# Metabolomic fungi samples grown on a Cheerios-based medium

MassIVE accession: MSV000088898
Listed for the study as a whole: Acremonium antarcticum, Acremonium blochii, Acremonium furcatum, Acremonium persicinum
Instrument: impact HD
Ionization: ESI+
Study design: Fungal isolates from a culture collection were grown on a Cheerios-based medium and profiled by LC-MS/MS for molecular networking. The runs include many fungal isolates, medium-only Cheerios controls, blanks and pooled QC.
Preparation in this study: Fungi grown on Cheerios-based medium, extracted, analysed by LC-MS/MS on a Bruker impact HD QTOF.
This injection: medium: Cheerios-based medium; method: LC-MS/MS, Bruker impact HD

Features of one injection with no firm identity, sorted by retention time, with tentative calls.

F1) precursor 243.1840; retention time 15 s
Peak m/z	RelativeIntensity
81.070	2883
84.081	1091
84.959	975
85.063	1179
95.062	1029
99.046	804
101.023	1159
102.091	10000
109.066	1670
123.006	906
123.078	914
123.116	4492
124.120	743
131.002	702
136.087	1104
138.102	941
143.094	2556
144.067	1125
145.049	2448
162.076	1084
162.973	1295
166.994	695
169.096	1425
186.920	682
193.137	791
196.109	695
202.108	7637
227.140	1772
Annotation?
Low-mass fragments fit 123.116 C9H15+, 84.081 C5H10N+, 81.070 C6H9+.

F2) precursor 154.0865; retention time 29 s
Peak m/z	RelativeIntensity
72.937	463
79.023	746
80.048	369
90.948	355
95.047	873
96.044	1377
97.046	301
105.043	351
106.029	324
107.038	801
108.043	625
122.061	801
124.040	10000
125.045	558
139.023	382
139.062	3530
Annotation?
Best ion formula, uncertain: C8H12NO2+. This spectrum alone may not be enough to confirm it. Confidence 0.76.
Candidates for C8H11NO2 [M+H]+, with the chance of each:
- 2,5-dimethoxyaniline, COc1ccc(OC)c(N)c1, p=0.26
- 2,4-dimethoxyaniline, COc1ccc(N)c(OC)c1, p=0.14
- other, p=0.60
Assigned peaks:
- m/z 96.044 C5H6NO+ (loss of C3H6O)
- m/z 124.040 C6H6NO2+ (loss of C2H6)
- m/z 139.062 C7H9NO2+•

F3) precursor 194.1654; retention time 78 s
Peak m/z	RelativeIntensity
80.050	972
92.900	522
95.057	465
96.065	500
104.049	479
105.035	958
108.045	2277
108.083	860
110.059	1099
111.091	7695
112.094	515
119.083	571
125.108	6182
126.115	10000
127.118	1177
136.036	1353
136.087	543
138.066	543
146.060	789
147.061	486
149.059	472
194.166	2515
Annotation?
Best ion formula, uncertain: C11H20N3+. This spectrum alone may not be enough to confirm it. Confidence 0.83.
Assigned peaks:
- m/z 80.050 C5H6N+ (loss of C6H14N2)
- m/z 104.049 C7H6N+ (loss of C4H14N2)
- m/z 111.091 C6H11N2+ (loss of C5H9N)
- m/z 125.108 C7H13N2+ (loss of C4H7N)
- m/z 136.087 C7H10N3+ (loss of C4H10)
- m/z 194.166 C11H20N3+ (precursor)

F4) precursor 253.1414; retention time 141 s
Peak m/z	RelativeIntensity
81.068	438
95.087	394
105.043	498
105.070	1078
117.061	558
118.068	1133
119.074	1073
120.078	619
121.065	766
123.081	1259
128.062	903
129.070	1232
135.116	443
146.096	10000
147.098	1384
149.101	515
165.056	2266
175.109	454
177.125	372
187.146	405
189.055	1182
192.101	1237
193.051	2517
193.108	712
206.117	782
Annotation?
Best ion formula, uncertain: C12H22NaO4+. This spectrum alone may not be enough to confirm it. Much of the strong signal is not assigned to this ion.

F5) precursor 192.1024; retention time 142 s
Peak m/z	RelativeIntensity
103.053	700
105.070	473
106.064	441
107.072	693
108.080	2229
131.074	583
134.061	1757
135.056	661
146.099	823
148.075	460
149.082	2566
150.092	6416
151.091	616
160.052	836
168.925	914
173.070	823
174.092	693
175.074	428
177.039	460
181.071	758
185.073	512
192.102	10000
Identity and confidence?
Composition C11H14NO2+; not identified further. A better scan would help confirm this.

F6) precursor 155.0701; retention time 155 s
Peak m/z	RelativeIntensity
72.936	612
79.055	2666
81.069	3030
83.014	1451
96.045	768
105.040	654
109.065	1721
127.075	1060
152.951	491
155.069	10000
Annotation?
Composition C8H11O3+; not identified further. A better scan would help confirm this.

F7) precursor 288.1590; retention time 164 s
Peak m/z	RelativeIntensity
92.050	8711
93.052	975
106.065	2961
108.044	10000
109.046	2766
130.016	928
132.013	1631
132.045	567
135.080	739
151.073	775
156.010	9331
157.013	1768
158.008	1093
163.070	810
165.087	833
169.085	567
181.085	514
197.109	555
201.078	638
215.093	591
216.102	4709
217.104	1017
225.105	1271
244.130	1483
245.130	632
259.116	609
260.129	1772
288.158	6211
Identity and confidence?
Composition C17H22NO3+; not identified further. A better scan would help confirm this. Confidence 0.97.
Assigned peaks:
- m/z 92.050 C6H6N+ (loss of C11H16O3)
- m/z 106.065 C7H8N+ (loss of C10H14O3)
- m/z 108.044 C6H6NO+ (loss of C11H16O2)
- m/z 135.080 C9H11O+ (loss of C8H11NO2)
- m/z 181.085 C10H13O3+ (loss of C7H9N)
- m/z 216.102 C13H14NO2+ (loss of C4H8O)
- m/z 288.158 C17H22NO3+ (precursor)

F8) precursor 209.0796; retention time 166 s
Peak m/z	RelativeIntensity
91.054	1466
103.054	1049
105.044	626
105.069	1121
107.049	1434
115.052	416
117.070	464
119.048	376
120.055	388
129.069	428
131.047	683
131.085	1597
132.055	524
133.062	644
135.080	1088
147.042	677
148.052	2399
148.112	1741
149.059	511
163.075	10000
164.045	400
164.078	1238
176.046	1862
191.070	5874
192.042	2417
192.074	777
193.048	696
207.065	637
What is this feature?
Low-mass fragments fit 135.080 C9H11O+, 131.085 C10H11+, 105.044 C6H5N2+, 103.054 C8H7+, 91.054 C7H7+.

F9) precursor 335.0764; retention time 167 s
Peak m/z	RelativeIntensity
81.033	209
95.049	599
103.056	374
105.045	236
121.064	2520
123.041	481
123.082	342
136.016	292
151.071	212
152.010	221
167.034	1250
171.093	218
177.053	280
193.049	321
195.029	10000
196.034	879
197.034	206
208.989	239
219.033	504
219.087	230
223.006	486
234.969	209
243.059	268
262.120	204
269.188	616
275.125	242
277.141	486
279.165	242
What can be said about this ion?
Low-mass fragments fit 121.064 C8H9O+, 95.049 C6H7O+.

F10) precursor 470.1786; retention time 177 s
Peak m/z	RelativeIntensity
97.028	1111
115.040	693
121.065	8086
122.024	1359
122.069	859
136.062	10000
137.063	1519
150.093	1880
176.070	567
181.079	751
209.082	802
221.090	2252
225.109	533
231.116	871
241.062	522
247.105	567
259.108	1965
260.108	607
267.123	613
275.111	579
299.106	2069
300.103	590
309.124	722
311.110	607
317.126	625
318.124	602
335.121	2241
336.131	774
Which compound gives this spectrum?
Low-mass fragments fit 121.065 C8H9O+. Tentative formulas, best first: C21H32N3O5S2+ (score 0.14, explains 91%).

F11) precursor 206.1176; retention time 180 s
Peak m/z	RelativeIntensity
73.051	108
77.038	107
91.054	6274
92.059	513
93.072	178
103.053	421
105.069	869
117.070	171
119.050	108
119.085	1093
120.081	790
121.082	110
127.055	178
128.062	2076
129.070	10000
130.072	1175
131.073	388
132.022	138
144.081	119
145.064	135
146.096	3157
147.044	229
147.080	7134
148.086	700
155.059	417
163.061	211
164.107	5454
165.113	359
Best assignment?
Tentatively N-(3-oxo-1-phenylbutan-2-yl)acetamide, CC(=O)NC(Cc1ccccc1)C(C)=O (C12H15NO2, [M+H]+). Likely class: Benzene and substituted derivatives. Confidence 0.61.
Candidates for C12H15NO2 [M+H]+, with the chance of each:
- N-(3-oxo-1-phenylbutan-2-yl)acetamide, CC(=O)NC(Cc1ccccc1)C(C)=O, p=0.61
- other, p=0.39
Assigned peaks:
- m/z 91.054 C7H7+ (loss of C5H9NO2)
- m/z 105.069 C8H9+ (loss of C4H7NO2)
- m/z 119.085 C9H11+ (loss of C3H5NO2)
- m/z 120.081 C8H10N+ (loss of C4H6O2)
- m/z 128.062 C10H8+•
- m/z 129.070 C10H9+ (loss of C2H7NO2)
- m/z 146.096 C10H12N+ (loss of C2H4O2)
- m/z 147.080 C10H11O+ (loss of C2H5NO)
- m/z 164.107 C10H14NO+ (loss of C2H2O)

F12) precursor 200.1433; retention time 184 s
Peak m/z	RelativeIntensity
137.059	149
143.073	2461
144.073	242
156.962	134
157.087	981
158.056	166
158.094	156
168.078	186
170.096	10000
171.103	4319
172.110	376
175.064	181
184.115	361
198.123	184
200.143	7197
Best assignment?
Best ion formula, uncertain: C14H18N+. May be an in-source fragment. Confidence 0.89.
Assigned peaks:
- m/z 143.073 C10H9N+•
- m/z 170.096 C12H12N+ (loss of C2H6)
- m/z 200.143 C14H18N+ (precursor)

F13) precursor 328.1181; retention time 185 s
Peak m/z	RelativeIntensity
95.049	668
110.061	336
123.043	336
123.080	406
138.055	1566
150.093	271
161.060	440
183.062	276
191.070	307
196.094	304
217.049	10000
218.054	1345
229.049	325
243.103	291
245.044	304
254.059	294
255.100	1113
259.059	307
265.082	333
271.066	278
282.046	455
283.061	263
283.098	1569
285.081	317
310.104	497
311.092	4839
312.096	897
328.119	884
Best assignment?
Likely formula C18H17NO5 ([M+H]+, ion C18H18NO5+). Confidence 0.79.
Assigned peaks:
- m/z 95.049 C6H7O+
- m/z 123.080 C8H11O+
- m/z 138.055 C7H8NO2+ (loss of C11H10O3)
- m/z 161.060 C10H9O2+ (loss of C8H9NO3)
- m/z 217.049 C12H9O4+ (loss of C6H9NO)
- m/z 311.092 C18H15O5+ (loss of NH3)
- m/z 328.119 C18H18NO5+ (precursor)

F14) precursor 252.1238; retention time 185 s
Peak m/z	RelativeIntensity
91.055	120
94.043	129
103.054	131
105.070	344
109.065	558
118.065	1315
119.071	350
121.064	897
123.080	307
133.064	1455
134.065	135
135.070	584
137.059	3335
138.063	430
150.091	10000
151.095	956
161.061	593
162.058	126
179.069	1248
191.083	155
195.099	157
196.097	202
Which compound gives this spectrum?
Likely 3-(4-methoxyphenyl)-2-(propanoylamino)propanoic acid, CCC(=O)NC(Cc1ccc(OC)cc1)C(=O)O (C13H17NO4, [M+H]+). Likely class: Carboxylic acids and derivatives. Confidence 0.71.
Candidates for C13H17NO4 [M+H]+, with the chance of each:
- 3-(4-methoxyphenyl)-2-(propanoylamino)propanoic acid, CCC(=O)NC(Cc1ccc(OC)cc1)C(=O)O, p=0.71
- other, p=0.29
Assigned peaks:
- m/z 109.065 C7H9O+ from *c1ccc(OC)cc1
- m/z 118.065 C8H8N+ (loss of C5H10O4)
- m/z 121.064 C8H9O+ methoxybenzyl
- m/z 133.064 C9H9O+ (loss of C4H9NO3)
- m/z 137.059 C8H9O2+ (loss of C5H9NO2)
- m/z 150.091 C9H12NO+ (loss of C4H6O3)

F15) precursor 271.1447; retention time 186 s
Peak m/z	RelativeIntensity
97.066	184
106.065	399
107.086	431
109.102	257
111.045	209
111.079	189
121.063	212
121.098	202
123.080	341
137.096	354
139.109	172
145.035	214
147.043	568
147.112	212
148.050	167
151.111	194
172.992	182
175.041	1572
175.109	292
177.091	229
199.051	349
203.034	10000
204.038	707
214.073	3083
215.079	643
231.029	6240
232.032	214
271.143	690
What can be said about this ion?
Composition C16H19N2O2+; not identified further. A better scan would help confirm this. Much of the strong signal is not assigned to this ion.

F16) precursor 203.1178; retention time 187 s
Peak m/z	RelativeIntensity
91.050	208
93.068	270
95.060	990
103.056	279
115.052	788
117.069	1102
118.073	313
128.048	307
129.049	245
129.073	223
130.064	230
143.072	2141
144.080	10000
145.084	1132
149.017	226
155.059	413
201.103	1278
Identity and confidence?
Best ion formula, uncertain: C12H15N2O+. May be an in-source fragment. Confidence 0.58.
Assigned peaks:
- m/z 95.060 C5H7N2+ (loss of C7H8O)
- m/z 117.069 C9H9+ (loss of C3H6N2O)
- m/z 143.072 C10H9N+•
- m/z 144.080 C10H10N+ (loss of C2H5NO)

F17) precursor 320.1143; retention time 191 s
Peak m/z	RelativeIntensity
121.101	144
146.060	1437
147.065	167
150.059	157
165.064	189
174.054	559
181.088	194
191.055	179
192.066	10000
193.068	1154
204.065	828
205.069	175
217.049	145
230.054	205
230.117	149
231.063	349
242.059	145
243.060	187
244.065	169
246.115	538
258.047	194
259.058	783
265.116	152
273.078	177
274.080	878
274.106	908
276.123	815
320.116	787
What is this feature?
Tentative formulas, best first: C16H18NO6+ (score 0.63, explains 55%). The first would be C16H17NO6 as [M+H]+. Assuming C16H18NO6+: fragments: 276.123 C15H18NO4+, 274.106 C15H16NO4+, 204.065 C11H10NO3+, 192.066 C10H10NO3+, 174.054 C10H8NO2+, 146.060 C9H8NO+.

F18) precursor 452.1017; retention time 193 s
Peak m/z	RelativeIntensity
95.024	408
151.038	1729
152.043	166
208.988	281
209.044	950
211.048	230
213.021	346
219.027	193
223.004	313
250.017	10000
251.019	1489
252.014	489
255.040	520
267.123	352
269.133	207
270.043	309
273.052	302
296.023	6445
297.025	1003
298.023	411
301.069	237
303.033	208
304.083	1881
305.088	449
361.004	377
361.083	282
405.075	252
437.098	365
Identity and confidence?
Tentative formulas, best first: C20H22NO9S+ (score 0.57, explains 85%). Assuming C20H22NO9S+: peaks explained: 298.023 C8H12NO9S+, 296.023 C12H10NO6S+, 252.014 C10H6NO7+, 250.017 C11H8NO4S+, 209.044 C10H9O5+, 151.038 C8H7O3+.

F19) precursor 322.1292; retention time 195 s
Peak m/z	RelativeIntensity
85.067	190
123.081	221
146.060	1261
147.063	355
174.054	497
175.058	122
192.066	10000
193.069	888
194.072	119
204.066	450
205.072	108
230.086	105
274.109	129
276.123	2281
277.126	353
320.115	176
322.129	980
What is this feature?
Likely formula C16H19NO6 ([M+H]+, ion C16H20NO6+). Confidence 0.89.
Assigned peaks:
- m/z 146.060 C9H8NO+ (loss of C7H12O5)
- m/z 174.054 C10H8NO2+ (loss of C6H12O4)
- m/z 192.066 C10H10NO3+ (loss of C6H10O3)
- m/z 204.066 C11H10NO3+ (loss of C5H10O3)
- m/z 276.123 C15H18NO4+ (loss of CH2O2)
- m/z 322.129 C16H20NO6+ (precursor)
